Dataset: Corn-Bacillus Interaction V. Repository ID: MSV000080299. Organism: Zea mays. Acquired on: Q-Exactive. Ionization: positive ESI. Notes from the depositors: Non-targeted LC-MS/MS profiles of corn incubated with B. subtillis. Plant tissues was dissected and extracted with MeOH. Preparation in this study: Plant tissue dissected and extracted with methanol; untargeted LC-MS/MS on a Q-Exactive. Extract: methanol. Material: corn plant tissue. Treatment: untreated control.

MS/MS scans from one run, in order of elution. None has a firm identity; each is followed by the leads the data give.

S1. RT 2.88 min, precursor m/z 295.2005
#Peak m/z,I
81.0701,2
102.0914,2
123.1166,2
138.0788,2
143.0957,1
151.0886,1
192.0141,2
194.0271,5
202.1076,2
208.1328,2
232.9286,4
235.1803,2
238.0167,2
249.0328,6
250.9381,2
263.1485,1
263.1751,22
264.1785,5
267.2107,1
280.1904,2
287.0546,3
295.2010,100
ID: Mass differences fit CH4O to 263.1751. By mass alone: 123.1166 C9H15+, 81.0701 C6H9+.

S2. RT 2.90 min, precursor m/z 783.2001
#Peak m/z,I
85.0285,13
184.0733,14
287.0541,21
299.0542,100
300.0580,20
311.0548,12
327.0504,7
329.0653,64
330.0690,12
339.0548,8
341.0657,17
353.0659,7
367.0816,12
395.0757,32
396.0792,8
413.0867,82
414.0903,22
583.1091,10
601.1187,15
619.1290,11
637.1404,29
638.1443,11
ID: Ion C34H39O21+, likely [M+H]+ of C34H38O21; structure open. (p = 0.87).
Peak assignments: 637.1404 C28H29O17+; 619.1290 C28H27O16+; 601.1187 C28H25O15+; 413.0867 C21H17O9+; 395.0757 C21H15O8+; 367.0816 C20H15O7+; 353.0659 C19H13O7+; 341.0657 C18H13O7+; 339.0548 C11H15O12+; 329.0653 C17H13O7+; 327.0504 C17H11O7+; 311.0548 C17H11O6+; 299.0542 C16H11O6+; 287.0541 C15H11O6+; 184.0733 C9H12O4+•; 85.0285 C4H5O2+

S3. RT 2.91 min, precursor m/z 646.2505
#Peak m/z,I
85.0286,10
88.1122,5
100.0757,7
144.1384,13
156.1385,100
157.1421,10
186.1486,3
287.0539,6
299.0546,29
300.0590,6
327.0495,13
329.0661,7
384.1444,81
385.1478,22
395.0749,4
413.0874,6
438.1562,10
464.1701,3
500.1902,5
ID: By mass alone: 88.1122 C5H14N+, 85.0286 C4H5O2+. Ranked ion formulas (unconfirmed): C32H40NO13+ (96% of fragment height).

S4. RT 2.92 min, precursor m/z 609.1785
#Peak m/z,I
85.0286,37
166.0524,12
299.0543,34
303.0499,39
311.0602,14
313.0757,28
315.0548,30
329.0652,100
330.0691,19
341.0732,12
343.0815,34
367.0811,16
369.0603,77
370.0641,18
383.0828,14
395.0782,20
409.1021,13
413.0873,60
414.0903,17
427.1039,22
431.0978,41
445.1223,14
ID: Ion C28H33O15+, likely [M+H]+ of C28H32O15; structure open. (p = 0.77).
Peak assignments: 431.0978 C21H19O10+; 427.1039 C22H19O9+; 413.0873 C21H17O9+; 383.0828 C13H19O13+; 369.0603 C19H13O8+; 367.0811 C20H15O7+; 343.0815 C18H15O7+; 341.0732 C11H17O12+; 329.0652 C17H13O7+; 315.0548 C9H15O12+; 313.0757 C10H17O11+; 311.0602 C10H15O11+; 303.0499 C15H11O7+; 299.0543 C16H11O6+; 85.0286 C4H5O2+

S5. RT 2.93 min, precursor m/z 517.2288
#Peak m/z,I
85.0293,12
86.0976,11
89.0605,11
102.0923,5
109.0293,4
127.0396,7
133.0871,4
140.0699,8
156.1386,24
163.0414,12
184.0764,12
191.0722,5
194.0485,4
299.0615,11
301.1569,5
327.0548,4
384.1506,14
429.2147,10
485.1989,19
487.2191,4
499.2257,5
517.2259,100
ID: Mass differences fit CH2O to 487.2191. By mass alone: 127.0396 C6H7O3+, 109.0293 C6H5O2+, 102.0923 C5H12NO+, 89.0605 C4H9O2+, 85.0293 C4H5O2+.

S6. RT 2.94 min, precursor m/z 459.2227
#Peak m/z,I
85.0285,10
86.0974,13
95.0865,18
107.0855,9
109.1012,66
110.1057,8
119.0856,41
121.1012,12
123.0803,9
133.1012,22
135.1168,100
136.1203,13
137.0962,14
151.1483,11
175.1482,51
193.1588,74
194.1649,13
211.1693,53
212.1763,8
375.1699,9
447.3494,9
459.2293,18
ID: Mass differences fit C12H20O10 to 135.1168. By mass alone: 151.1483 C11H19+, 135.1168 C10H15+, 133.1012 C10H13+, 121.1012 C9H13+, 119.0856 C9H11+, 109.1012 C8H13+, 107.0855 C8H11+, 95.0865 C7H11+, 86.0974 C5H12N+, 85.0285 C4H5O2+. Ranked ion formulas (unconfirmed): C23H31N4O6+ (90% of fragment height).

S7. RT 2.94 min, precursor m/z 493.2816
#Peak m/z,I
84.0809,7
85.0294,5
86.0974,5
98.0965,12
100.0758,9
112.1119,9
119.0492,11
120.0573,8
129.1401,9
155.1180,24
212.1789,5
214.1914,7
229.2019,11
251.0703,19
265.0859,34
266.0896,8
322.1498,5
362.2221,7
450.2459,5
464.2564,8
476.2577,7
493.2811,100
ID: Tentatively O=C1C2c3cc(ccc3OC2c2ccc(O)cc2)C2CC(O)=NCCCN1CCCCNCCCN2 or a related isomer (C28H36N4O4, [M+H]+). (p = 0.51).
Peak assignments: 493.2811 C28H37N4O4+ precursor; 476.2577 C28H34N3O4+; 464.2564 C27H34N3O4+; 362.2221 C23H28N3O+; 265.0859 C17H13O3+; 251.0703 C16H11O3+; 229.2019 C11H25N4O+; 214.1914 C11H24N3O+; 155.1180 C8H15N2O+; 120.0573 C8H8O+•; 119.0492 C8H7O+; 112.1119 C7H14N+; 100.0758 C5H10NO+; 98.0965 C6H12N+; 86.0974 C5H12N+; 85.0294 C4H5O2+; 84.0809 C5H10N+
Chance of each structure for C28H36N4O4 [M+H]+: O=C1C2c3cc(ccc3OC2c2ccc(O)cc2)C2CC(O)=NCCCN1CCCCNCCCN2 0.35; O=C1CC2NCCCNCCCCN(CCCN1)C(=O)C=Cc1ccc(O)c(c1)Oc1ccc2cc1 0.12; O=C1CC2NCCCNCCCCN(CCCN1)C(=O)C1c3c(cccc32)OC1c1ccc(O)cc1 0.11; O=C1CC2NCCCCNCCCN(CCCN1)C(=O)C1c3cc2ccc3OC1c1ccc(O)cc1 0.06; none of these 0.36

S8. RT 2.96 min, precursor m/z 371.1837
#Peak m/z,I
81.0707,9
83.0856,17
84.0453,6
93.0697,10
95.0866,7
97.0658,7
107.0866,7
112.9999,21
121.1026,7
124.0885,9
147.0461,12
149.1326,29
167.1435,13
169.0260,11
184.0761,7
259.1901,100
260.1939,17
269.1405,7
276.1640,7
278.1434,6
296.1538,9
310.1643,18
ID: By mass alone: 167.1435 C11H19O+, 149.1326 C11H17+, 107.0866 C8H11+, 97.0658 C6H9O+, 95.0866 C7H11+, 93.0697 C7H9+, 84.0453 C4H6NO+, 83.0856 C6H11+, 81.0707 C6H9+.
